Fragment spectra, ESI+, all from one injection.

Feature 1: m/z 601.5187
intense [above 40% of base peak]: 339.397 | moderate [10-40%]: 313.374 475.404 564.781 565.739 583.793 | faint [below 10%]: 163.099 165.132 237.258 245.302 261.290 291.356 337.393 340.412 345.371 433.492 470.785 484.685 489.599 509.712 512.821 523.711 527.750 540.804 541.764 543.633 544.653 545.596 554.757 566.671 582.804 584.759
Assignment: Ion C39H69O4+, likely [M+H-H2O]+ of C39H70O5; structure open. A better scan would help confirm this. Observed at 49.6 min.
Peak formulas, by exact mass: 339.397 = C24H51+

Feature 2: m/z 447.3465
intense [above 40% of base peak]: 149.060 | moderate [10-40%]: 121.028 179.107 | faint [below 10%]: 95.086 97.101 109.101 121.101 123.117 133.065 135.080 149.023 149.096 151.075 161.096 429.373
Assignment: Tentative composition C28H47O4+. Observed at 50.8 min.
Peak formulas, by exact mass: 179.107 = C11H15O2+; 161.096 = C11H13O+; 149.060 = C9H9O2+; 149.023 = C8H5O3+; 121.028 = C7H5O2+

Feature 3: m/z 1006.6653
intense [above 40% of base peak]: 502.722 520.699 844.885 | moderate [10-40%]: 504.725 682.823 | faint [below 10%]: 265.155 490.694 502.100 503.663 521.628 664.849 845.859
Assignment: Ion formula C52H96NO17+; adduct and structure open. A better scan would help confirm this. Much of the strong signal is not assigned to this ion. Observed at 50.3 min.

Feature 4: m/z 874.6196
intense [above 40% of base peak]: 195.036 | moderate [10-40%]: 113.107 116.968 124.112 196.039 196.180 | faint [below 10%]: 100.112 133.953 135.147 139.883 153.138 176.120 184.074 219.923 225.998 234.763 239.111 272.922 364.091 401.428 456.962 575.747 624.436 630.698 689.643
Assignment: Fragments with one fitting formula: 124.112 C8H14N+, 113.107 C6H13N2+, 100.112 C6H14N+. Observed at 50.1 min.

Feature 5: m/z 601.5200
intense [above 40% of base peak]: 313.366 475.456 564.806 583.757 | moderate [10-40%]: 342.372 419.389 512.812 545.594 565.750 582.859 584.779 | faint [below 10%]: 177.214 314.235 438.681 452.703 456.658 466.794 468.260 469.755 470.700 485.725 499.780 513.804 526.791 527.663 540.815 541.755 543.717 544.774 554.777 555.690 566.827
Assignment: Ion formula C39H69O4+; adduct and structure open. A better scan would help confirm this. Much of the strong signal is not assigned to this ion. Observed at 50.6 min.

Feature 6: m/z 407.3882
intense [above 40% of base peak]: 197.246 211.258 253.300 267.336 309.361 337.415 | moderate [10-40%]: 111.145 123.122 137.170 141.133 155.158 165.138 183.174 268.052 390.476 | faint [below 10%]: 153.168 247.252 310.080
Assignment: Ion formula C27H51O2+; adduct and structure open. A better scan would help confirm this. Much of the strong signal is not assigned to this ion. Observed at 49.8 min.

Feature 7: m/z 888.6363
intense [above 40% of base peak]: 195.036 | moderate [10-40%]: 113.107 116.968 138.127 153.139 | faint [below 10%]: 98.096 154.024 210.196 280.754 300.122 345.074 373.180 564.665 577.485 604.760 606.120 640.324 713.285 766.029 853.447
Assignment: Fragments with one fitting formula: 153.139 C9H17N2+, 138.127 C9H16N+, 113.107 C6H13N2+, 98.096 C6H12N+. Observed at 50.1 min.

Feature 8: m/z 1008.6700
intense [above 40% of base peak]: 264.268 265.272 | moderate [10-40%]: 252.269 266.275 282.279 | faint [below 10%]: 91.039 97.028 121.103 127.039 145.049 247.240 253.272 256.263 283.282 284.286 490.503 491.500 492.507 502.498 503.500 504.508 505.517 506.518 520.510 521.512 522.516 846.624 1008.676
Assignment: Ion C52H96NO17+, likely [M+H-H2O]+ of C52H97NO18; structure open. The selected precursor is its M+2 isotope peak. Observed at 50.4 min.

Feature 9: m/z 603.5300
intense [above 40% of base peak]: 93.070 95.086 107.085 109.101 121.101 | moderate [10-40%]: 91.054 94.073 96.089 97.101 108.089 119.085 122.104 123.117 131.085 135.117 136.120 137.133 149.133 313.276 314.277 315.281 419.401 547.290 603.523 | faint [below 10%]: 97.064 106.916 110.105 111.080 111.116 124.120 145.100 216.975 332.722 373.837 433.423 491.232
Assignment: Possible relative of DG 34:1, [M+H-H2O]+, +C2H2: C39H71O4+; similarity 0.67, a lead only. Formula candidates: C34H71N2O6+ (score 0.16, explains 75%). Fragments with one fitting formula: 149.133 C11H17+, 137.133 C10H17+, 135.117 C10H15+, 131.085 C10H11+, 123.117 C9H15+, 121.101 C9H13+, 119.085 C9H11+, 111.116 C8H15+, 109.101 C8H13+, 107.085 C8H11+, 97.101 C7H13+, 95.086 C7H11+, 93.070 C7H9+, 91.054 C7H7+. Possible markers: 91.054 (benzyl or tropylium). Observed at 50.0 min.

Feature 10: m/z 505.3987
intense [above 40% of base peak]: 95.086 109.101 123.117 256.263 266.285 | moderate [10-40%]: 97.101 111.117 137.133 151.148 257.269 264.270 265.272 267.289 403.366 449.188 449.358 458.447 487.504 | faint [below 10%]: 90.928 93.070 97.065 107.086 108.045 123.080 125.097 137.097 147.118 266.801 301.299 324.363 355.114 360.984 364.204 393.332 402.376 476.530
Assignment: Formula candidates: C30H53N2O4+ (score 0.27, explains 69%). Fragments with one fitting formula: 151.148 C11H19+, 147.118 C11H15+, 137.133 C10H17+, 137.097 C9H13O+, 125.097 C8H13O+, 123.117 C9H15+, 111.117 C8H15+, 109.101 C8H13+, 107.086 C8H11+, 97.101 C7H13+, 95.086 C7H11+, 93.070 C7H9+. Observed at 50.4 min.

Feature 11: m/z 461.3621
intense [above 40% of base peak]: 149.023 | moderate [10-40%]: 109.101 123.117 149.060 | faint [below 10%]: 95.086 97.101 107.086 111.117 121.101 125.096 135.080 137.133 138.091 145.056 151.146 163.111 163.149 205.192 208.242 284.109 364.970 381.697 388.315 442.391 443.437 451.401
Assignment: Ion C29H49O4+, likely [M+H]+ of C29H48O4; structure open. Class: Benzene and substituted derivatives. Observed at 49.7 min.
Peak formulas, by exact mass: 149.060 = C9H9O2+; 149.023 = C8H5O3+; 137.133 = C10H17+; 135.080 = C9H11O+; 123.117 = C9H15+; 121.101 = C9H13+; 109.101 = C8H13+; 97.101 = C7H13+; 95.086 = C7H11+
Possible structures for C29H48O4 [M+H]+ (probability): 1-O-decyl 2-O-undecyl benzene-1,2-dicarboxylate, CCCCCCCCCCCOC(=O)c1ccccc1C(=O)OCCCCCCCCCC: 19%; 2-henicosoxycarbonylbenzoic acid, CCCCCCCCCCCCCCCCCCCCCOC(=O)c1ccccc1C(=O)O: 7%; 1-O-decyl 2-O-(9-methyldecyl) benzene-1,2-dicarboxylate, CCCCCCCCCCOC(=O)c1ccccc1C(=O)OCCCCCCCCC(C)C: 3%; not listed: 71%

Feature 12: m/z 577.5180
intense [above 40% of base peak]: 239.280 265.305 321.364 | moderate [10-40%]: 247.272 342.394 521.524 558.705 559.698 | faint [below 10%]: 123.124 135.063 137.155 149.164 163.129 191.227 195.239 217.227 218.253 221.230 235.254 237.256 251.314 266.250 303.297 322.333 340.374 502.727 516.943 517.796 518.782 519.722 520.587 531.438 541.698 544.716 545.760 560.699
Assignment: Tentative composition C37H69O4+. Observed at 49.7 min.

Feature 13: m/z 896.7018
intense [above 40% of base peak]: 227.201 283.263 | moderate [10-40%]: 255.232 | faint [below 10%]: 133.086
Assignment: [M+NH4]+ of C48H94O13; probably CCCCCCCCCCCCCCCC(=O)OCCOCCOCCOCCOCCOCCOCCOCCOCCOCCOC(=O)CCCCCCCCCCC or a near isomer. Class: Glycerolipids. Observed at 50.5 min.
Peak formulas, by exact mass: 283.263 = C18H35O2+; 255.232 = C16H31O2+; 227.201 = C14H27O2+
Possible structures for C48H94O13 [M+NH4]+ (probability): CCCCCCCCCCCCCCCC(=O)OCCOCCOCCOCCOCCOCCOCCOCCOCCOCCOC(=O)CCCCCCCCCCC: 79%; not listed: 21%

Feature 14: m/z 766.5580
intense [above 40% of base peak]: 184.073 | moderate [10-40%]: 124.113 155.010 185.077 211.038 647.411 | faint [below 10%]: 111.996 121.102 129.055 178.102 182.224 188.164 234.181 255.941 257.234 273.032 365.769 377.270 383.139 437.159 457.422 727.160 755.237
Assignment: Tentative composition C40H81NO10P+. Observed at 51.1 min.
Peak formulas, by exact mass: 377.270 = C23H37O4+; 188.164 = C10H22NO2+; 184.073 = C5H15NO4P+; 155.010 = C3H8O5P+; 129.055 = C6H9O3+; 124.113 = C8H14N+; 121.102 = C9H13+

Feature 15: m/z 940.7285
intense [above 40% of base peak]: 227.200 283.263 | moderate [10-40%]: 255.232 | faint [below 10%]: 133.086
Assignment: Tentatively CCCCCCCCCCCCCCCC(=O)OCCOCCOCCOCCOCCOCCOCCOCCOCCOCCOCCOC(=O)CCCCCCCCCCC or a related isomer (C50H98O14, [M+NH4]+). Class: Glycerolipids. Observed at 49.6 min.
Peak formulas, by exact mass: 283.263 = C18H35O2+; 255.232 = C16H31O2+; 227.200 = C14H27O2+
Possible structures for C50H98O14 [M+NH4]+ (probability): CCCCCCCCCCCCCCCC(=O)OCCOCCOCCOCCOCCOCCOCCOCCOCCOCCOCCOC(=O)CCCCCCCCCCC: 63%; not listed: 37%

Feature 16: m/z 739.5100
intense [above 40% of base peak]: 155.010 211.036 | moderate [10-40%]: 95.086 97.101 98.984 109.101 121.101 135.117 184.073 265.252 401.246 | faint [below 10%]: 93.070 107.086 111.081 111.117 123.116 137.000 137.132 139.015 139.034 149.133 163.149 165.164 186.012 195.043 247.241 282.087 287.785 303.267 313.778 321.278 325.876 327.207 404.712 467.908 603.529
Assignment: Formula candidates: C38H76O11P+ (score 0.13, explains 100%). Fragments with one fitting formula: 149.133 C11H17+, 135.117 C10H15+, 123.116 C9H15+, 121.101 C9H13+, 109.101 C8H13+, 97.101 C7H13+, 95.086 C7H11+, 93.070 C7H9+. Observed at 50.3 min.

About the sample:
Organism: Homo sapiens
Acquired on: LTQ Orbitrap Velos
Run details: material: primary human airway epithelial cells; method: lipidomics LC-MS/MS positive mode, HSS T3 column, LTQ Orbitrap Velos; treatment: mock infection; time: 24 h
Study: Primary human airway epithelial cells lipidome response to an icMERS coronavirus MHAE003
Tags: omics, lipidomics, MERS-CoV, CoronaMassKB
